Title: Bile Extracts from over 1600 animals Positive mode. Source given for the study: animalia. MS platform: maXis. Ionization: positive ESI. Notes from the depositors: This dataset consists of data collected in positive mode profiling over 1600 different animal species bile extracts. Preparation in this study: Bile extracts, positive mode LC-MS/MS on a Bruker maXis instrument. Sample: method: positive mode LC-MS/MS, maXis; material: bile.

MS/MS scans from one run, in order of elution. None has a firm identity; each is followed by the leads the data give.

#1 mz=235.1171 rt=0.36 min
# >20%
110.070 [C5H8N3+] / 146.058 [C9H8NO+ (C2H7N3O lost)] / 235.120 [C11H15N4O2+ precursor]
# 5-20%
128.048 [C9H6N+] / 162.103 [C9H12N3+ (C2H3NO2 lost)] / 207.124 [C10H15N4O+ (CO lost)] / 217.107 [C11H13N4O+ (H2O lost)]
# <5%
106.048 / 110.022 / 111.074 / 118.059 / 123.061 / 125.063 / 130.056 / 147.061 / 148.032 / 149.069 / 152.076 / 154.073 / 156.078 / 158.063 / 164.124 / 166.058 / 173.069 / 176.020 / 189.110 / 218.093 / 218.117
Assignment: Tentatively Cyclo(his-pro), O=C1C(Cc2cnc[nH]2)N=C(O)C2CCCN12 (C11H14N4O2, [M+H]+). Likely class: Carboxylic acids and derivatives.
Candidates for C11H14N4O2 [M+H]+, with the chance of each: Cyclo(his-pro), O=C1C(Cc2cnc[nH]2)N=C(O)C2CCCN12: 0.67; none of these: 0.33

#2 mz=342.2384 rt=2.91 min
# >20%
183.147 [C10H19N2O+] / 229.152 [C11H21N2O3+]
# 5-20%
107.091 / 110.070 [C5H8N3+] / 113.067 / 120.066 [C4H10NO3+] / 136.076 [C8H10NO+] / 151.131 / 158.056 [C5H8N3O3+] / 165.070 [C13H9+] / 171.113 [C8H15N2O2+] / 173.126 [C8H17N2O2+] / 184.151 / 185.095 [C13H13O+] / 194.133 / 195.109 / 228.109 / 230.157 / 235.082 / 237.131 / 252.099 / 253.170 [C17H21N2+ (H11NO4 lost)] / 254.154 / 255.149 / 272.171 / 303.115 / 310.162 / 326.106
Assignment: [M+H]+ of C17H31N3O4; a weak lead is diprotin A, CCC(C)C(N)C(=O)N1CCCC1C(=O)NC(C(=O)O)C(C)CC or something close to it. A better scan would help confirm this.
Candidates for C17H31N3O4 [M+H]+, with the chance of each: diprotin A, CCC(C)C(N)C(=O)N1CCCC1C(=O)NC(C(=O)O)C(C)CC: 0.30; none of these: 0.70

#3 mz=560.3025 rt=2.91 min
# >20%
203.102 [C8H15N2O4+] / 300.156
# 5-20%
96.064 / 110.076 / 116.049 [C8H6N+] / 120.077 [C3H10N3O2+] / 126.053 [C6H8NO2+] / 128.074 / 130.045 / 195.113 [C10H15N2O2+] / 196.102 / 204.107 / 205.106 / 215.132 / 230.127 [C13H16N3O+] / 233.173 / 245.127 [C14H17N2O2+] / 261.160 / 282.151 [C11H24NO7+] / 296.104 / 297.081 [C11H13N4O6+] / 299.135 / 300.092 [C10H14N5O6+] / 301.161 / 310.170 [C10H24N5O6+] / 342.173 [C14H24N5O5+] / 386.151 / 415.223 [C23H31N2O5+]
Assignment: C28H42N5O7+; most likely C28H41N5O7 as [M+H]+. No structure assigned. Likely class: Polypeptides. A better scan would help confirm this.
Candidates for C28H41N5O7 [M+H]+, with the chance of each: CCC(C)C(NC(=O)C(N)Cc1ccccc1)C(=O)N1CCCC1C(=O)N1CCCC1C(=O)NC(CO)C(=O)O (in silico): 0.07; CCC(C)C(N)C(=O)NC(Cc1ccccc1)C(=O)N1CCCC1C(=O)N1CCCC1C(=O)NC(CO)C(=O)O (in silico): 0.05; CC(C)CC(NC(=O)C(N)Cc1ccccc1)C(=O)N1CCCC1C(=O)N1CCCC1C(=O)NC(CO)C(=O)O (in silico): 0.03; none of these: 0.85

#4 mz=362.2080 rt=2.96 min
# >20%
120.079 [C8H10N+] / 215.137 [C10H19N2O3+]
# 5-20%
103.058 / 110.063 / 156.104 / 169.129 / 201.102 [C12H13N2O+] / 201.123 [C9H17N2O3+] / 202.128 / 216.131 [C9H18N3O3+] / 217.133 [C13H17N2O+] / 218.137 / 245.132
# <5%
98.054 / 103.041 / 105.053 / 112.069 / 121.088 / 129.103 / 149.068 / 158.062 / 167.064 / 184.094 / 191.076 / 197.049 / 211.054 / 269.170 / 341.231
Assignment: Best ion formula, uncertain: C19H28N3O4+.
Candidates for C19H27N3O4 [M+H]+, with the chance of each: Phe-Pro-Val, CC(C)C(NC(=O)C1CCCN1C(=O)C(N)Cc1ccccc1)C(=O)O: 0.23; CCOC(=O)C(C)NC(=O)C1CCCN1C(=O)C(N)Cc1ccccc1 (in silico): 0.05; none of these: 0.72

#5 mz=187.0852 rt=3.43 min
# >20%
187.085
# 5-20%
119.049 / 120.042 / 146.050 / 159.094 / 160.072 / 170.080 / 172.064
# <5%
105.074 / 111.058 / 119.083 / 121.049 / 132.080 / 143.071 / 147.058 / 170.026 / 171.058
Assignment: Best ion formula, uncertain: C11H11N2O+.

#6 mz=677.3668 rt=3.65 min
# >20%
185.165 [C10H21N2O+] / 213.161 [C16H21+] / 302.146 / 303.153
# 5-20%
136.075 [C8H10NO+] / 188.074 / 205.075 [C14H9N2+] / 205.096 [C11H13N2O2+] / 211.143 [C11H19N2O2+] / 217.130 / 233.129 [C13H17N2O2+] / 245.114 / 261.108 / 261.143 / 302.082 / 303.128 [C11H19N4O6+] / 304.152 / 465.196 [C26H29N2O6+]
# <5%
116.070 / 130.065 [C9H8N+] / 156.079 / 185.128 [C9H17N2O2+] / 197.136 / 215.131 / 318.092 [C23H12NO+] / 436.320 / 596.907 / 668.327
Assignment: C36H49N6O7+; most likely C36H48N6O7 as [M+H]+. No structure assigned. A better scan would help confirm this.
Candidates for C36H48N6O7 [M+H]+, with the chance of each: CCC(C)C(N)C(=O)NC(C(=O)NC(Cc1ccc(O)cc1)C(=O)N1CCCC1C(=O)NC(Cc1c[nH]c2ccccc12)C(=O)O)C(C)C: 0.16; CCC(C)C(NC(=O)C(N)C(C)C)C(=O)NC(Cc1ccc(O)cc1)C(=O)N1CCCC1C(=O)NC(Cc1c[nH]c2ccccc12)C(=O)O (in silico): 0.11; none of these: 0.73

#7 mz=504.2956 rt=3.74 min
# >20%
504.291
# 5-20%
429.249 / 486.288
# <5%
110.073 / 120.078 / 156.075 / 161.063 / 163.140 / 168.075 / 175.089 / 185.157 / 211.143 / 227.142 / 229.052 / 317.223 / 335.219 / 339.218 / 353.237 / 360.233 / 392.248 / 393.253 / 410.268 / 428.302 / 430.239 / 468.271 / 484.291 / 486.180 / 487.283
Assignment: Best ion formula, uncertain: C26H43NNaO7+. A better scan would help confirm this.

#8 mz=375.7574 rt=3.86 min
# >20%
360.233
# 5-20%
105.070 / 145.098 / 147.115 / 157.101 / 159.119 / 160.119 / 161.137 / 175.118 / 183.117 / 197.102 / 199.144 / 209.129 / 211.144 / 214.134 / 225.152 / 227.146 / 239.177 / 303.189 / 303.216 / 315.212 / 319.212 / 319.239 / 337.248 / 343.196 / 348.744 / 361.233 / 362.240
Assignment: Losses from the precursor: HCN to 348.744. Fragments with one fitting formula: 105.070 C8H9+.

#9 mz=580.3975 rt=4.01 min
# >20%
115.085 [C5H11N2O+] / 116.072 / 133.096 [C5H13N2O2+] / 172.108 [C7H14N3O2+] / 190.120 / 319.240 / 337.251 / 526.362 [C31H48N3O4+ (3 H2O lost)] / 544.373 [C31H50N3O5+ (2 H2O lost)] / 545.380 / 562.385 [C31H52N3O6+ (H2O lost)] / 580.391 [C31H54N3O7+ precursor]
# 5-20%
159.116 [C12H15+] / 209.129 [C11H17N2O2+] / 211.144 [C11H19N2O2+] / 227.149 / 229.157 [C16H21O+] / 295.206 [C21H27O+] / 338.256 / 355.257 [C19H35N2O4+] / 394.276 [C19H40NO7+] / 395.281 [C23H39O5+] / 412.287 / 526.304 / 527.370 / 546.386 / 563.386 / 570.255
Assignment: C31H54N3O7+; most likely C31H53N3O7 as [M+H]+. No structure assigned. Likely class: Steroids and steroid derivatives.
Candidates for C31H53N3O7 [M+H]+, with the chance of each: CC(CCC(=O)NCC(=O)NC(CCCN)C(=O)O)C1CCC2C3C(O)CC4CC(O)CCC4(C)C3CC(O)C12C (in silico): 0.22; none of these: 0.78

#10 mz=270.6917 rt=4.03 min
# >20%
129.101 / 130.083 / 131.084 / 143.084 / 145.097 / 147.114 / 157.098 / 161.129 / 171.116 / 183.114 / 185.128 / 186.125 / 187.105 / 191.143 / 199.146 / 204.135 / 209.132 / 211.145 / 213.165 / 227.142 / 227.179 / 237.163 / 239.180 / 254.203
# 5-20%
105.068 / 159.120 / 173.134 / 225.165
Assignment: Unassigned.

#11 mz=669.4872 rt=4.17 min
# >20%
185.162 / 199.176 / 213.160 [C11H21N2O2+] / 227.174 [C12H23N2O2+] / 312.227 [C16H30N3O3+] / 326.238 [C12H32N5O5+]
# 5-20%
129.100 / 183.151 / 186.163 / 199.145 [C10H19N2O2+] / 214.159 [C15H20N+] / 228.178 / 231.170 [C11H23N2O3+] / 281.231 / 327.247 [C15H31N6O2+] / 340.260 / 397.313 / 425.310 / 426.294 / 439.332 [C21H47N2O7+] / 622.006
# <5%
200.146 / 251.097 / 324.163 [C14H22N5O4+] / 324.225 / 341.259 [C22H33N2O+] / 411.341 / 538.403
Assignment: C34H65N6O7+; most likely C34H64N6O7 as [M+H]+. No structure assigned. A better scan would help confirm this.

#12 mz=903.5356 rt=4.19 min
# >20%
227.175 [C12H23N2O2+] / 302.149 [C16H20N3O3+] / 340.259 / 376.222 / 439.326 / 465.210 / 489.307 / 602.393
# 5-20%
199.182 / 205.097 [C11H13N2O2+] / 213.157 / 228.180 / 261.123 [C14H17N2O3+] / 263.139 / 303.152 / 326.240 / 341.261 / 345.218 / 377.228 / 390.238 / 411.330 / 440.328 / 466.213 / 490.306 / 503.324 / 574.398 / 603.398
# <5%
277.154 [C15H21N2O3+]
Assignment: Best ion formula, uncertain: C48H71N8O9+.

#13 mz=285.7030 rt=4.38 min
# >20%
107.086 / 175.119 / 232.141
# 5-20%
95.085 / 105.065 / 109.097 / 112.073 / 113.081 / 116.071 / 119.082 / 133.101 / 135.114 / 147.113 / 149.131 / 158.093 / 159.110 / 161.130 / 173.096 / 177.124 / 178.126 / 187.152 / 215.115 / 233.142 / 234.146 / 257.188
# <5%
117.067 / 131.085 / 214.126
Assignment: No annotation.

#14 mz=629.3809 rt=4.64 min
# >20%
136.072 / 165.054 [C9H9O3+] / 182.080 [C9H12NO3+] / 239.103 [C11H15N2O4+] / 293.235 / 319.240 [C24H31+] / 337.251 [C24H33O+] / 338.255 / 366.277 [C25H36NO+] / 394.267 / 395.274 / 412.286
# 5-20%
183.085 / 189.159 [C9H21N2O2+] / 193.096 [C10H13N2O2+] / 209.133 [C16H17+] / 213.164 [C16H21+] / 227.144 [C16H19O+] / 237.165 / 240.103 [C15H14NO2+] / 253.192 / 255.171 / 295.239 / 311.232 [C17H31N2O3+] / 321.154 [C14H25O8+] / 355.260 / 413.288 / 575.355 [C33H51O8+ (C2H2N2 lost)]
Assignment: [M+H]+ of C35H52N2O8; a weak lead is CC(CCC(=O)NCC(=O)NC(Cc1ccc(O)cc1)C(=O)O)C1CCC2C3C(O)CC4CC(O)CCC4(C)C3CC(O)C12C or something close to it. Likely class: Steroids and steroid derivatives.
Candidates for C35H52N2O8 [M+H]+, with the chance of each: CC(CCC(=O)NCC(=O)NC(Cc1ccc(O)cc1)C(=O)O)C1CCC2C3C(O)CC4CC(O)CCC4(C)C3CC(O)C12C: 0.68; none of these: 0.32

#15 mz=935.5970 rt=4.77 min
# >20%
488.295
# 5-20%
412.265 / 412.296 / 413.258 / 413.295 / 430.293 / 431.294 / 448.290 / 470.262 [C29H37NNaO3+] / 470.300 / 471.269 / 486.254 / 486.289 [C21H44NO11+] / 489.294 / 490.298 / 587.358
# <5%
311.217 / 337.253 [C24H33O+] / 338.232 / 338.253 [C16H36NO6+] / 394.277 [C19H40NO7+] / 412.216 [C17H34NO10+] / 432.303 / 466.323 / 492.234 / 529.354 / 603.275 / 674.395 [C39H57NNaO7+]
Assignment: Best ion formula, uncertain: C52H84N2NaO11+. This ion alone may not settle the call.

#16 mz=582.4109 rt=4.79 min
# >20%
148.059 [C5H10NO4+] / 205.080 [C7H13N2O5+] / 319.242 [C24H31+] / 337.253 / 394.273 / 395.276 / 412.283
# 5-20%
114.051 / 118.087 [C5H12NO2+] / 130.045 / 170.044 [C7H8NO4+] / 175.106 [C7H15N2O3+] / 187.069 [C7H11N2O4+] / 229.154 [C11H21N2O3+] / 293.220 [C17H29N2O2+] / 295.241 [C22H31+] / 311.243 / 321.257 / 338.254 / 339.268 / 366.272 [C20H36N3O3+] / 396.282 [C21H38N3O4+] / 397.286 [C18H41N2O7+] / 413.282 / 511.332 [C27H47N2O7+ (C4H9N lost)] / 511.360 [C29H51O7+ (C2H5N3 lost)] / 512.359 / 529.357 [C31H49N2O5+ (2 H2O + NH3 lost)]
Assignment: Best ion formula, uncertain: C31H56N3O7+. This ion alone may not settle the call.

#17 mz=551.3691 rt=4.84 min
# >20%
120.065 [C4H10NO3+] / 159.075 [C6H11N2O3+] / 339.272 / 396.292 [C19H42NO7+] / 497.349 [C28H49O7+ (C2H2N2 lost)] / 515.349 [C30H47N2O5+ (2 H2O lost)]
# 5-20%
120.026 / 149.133 [C11H17+] / 157.099 [C12H13+] / 159.041 / 160.070 / 165.038 [C5H9O6+] / 177.085 [C6H13N2O4+] / 187.148 [C14H19+] / 189.151 / 199.154 / 201.163 [C15H21+] / 202.166 / 295.240 [C22H31+] / 297.251 [C17H33N2O2+] / 321.255 / 338.248 / 341.251 / 397.289 / 414.294 / 475.335 [C24H47N2O7+ (C6H4 lost)] / 498.350 / 516.358
Assignment: Best ion formula, uncertain: C30H51N2O7+.

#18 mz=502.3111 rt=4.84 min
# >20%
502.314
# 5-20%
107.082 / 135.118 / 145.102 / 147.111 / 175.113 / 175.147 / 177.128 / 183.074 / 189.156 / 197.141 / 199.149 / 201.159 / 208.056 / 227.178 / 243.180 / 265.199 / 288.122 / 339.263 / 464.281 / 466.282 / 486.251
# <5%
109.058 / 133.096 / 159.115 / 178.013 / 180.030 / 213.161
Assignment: Fragments with one fitting formula: 147.111 C6H15N2O2+, 133.096 C5H13N2O2+.

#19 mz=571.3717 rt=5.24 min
# >20%
472.302 / 571.371 [C31H52N2NaO6+ precursor]
# 5-20%
553.356 [C31H50N2NaO5+ (H2O lost)]
# <5%
140.069 [C7H10NO2+] / 147.114 / 175.107 / 197.092 / 339.272 / 396.283 [C24H39NNaO2+] / 397.284 / 398.299 [C24H41NNaO2+] / 415.304 / 454.292 / 455.296 / 472.196 / 473.312 / 474.300 / 551.312 / 552.332 / 553.269 / 554.363 / 569.323
Assignment: C31H52N2NaO6+; most likely C31H52N2O6 as [M+Na]+. No structure assigned. A better scan would help confirm this.
Candidates for C31H52N2O6 [M+Na]+, with the chance of each: CC(C)C(NC(=O)CNC(=O)CCC(C)C1CCC2C3CCC4CC(O)CCC4(C)C3CC(O)C12C)C(=O)O (in silico): 0.10; CC(C)C(NC(=O)CNC(=O)CCC(C)C1CCC2C3C(O)CC4CC(O)CCC4(C)C3CCC12C)C(=O)O (in silico): 0.04; none of these: 0.86
